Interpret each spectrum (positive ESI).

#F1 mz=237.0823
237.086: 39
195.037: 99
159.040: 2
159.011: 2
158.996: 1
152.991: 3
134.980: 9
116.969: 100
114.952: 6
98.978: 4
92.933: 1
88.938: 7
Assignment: Reads as calcium adduct ion (CaC8H21O3S+). Retention time: 4.6 min.

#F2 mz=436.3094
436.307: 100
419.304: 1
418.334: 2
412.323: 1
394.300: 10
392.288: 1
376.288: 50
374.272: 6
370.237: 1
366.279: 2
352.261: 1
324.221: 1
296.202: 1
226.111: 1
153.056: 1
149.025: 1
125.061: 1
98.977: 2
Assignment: Losses from the precursor: C2H2O to 394.300. Formula candidates: C22H46NO5S+ (67% of fragment height). Retention time: 4.6 min.

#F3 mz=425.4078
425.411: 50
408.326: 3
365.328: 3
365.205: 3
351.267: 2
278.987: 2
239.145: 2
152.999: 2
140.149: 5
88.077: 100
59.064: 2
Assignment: Low-mass fragments fit 88.077 C4H10NO+. Formula candidates: C26H53N2O2+ (48% of fragment height). Retention time: 4.6 min.

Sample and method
Sample origin: Homo sapiens
Material: fasted plasma
Method: positive mode QTOF
Clinical group: bipolar disorder (type I)
Dataset: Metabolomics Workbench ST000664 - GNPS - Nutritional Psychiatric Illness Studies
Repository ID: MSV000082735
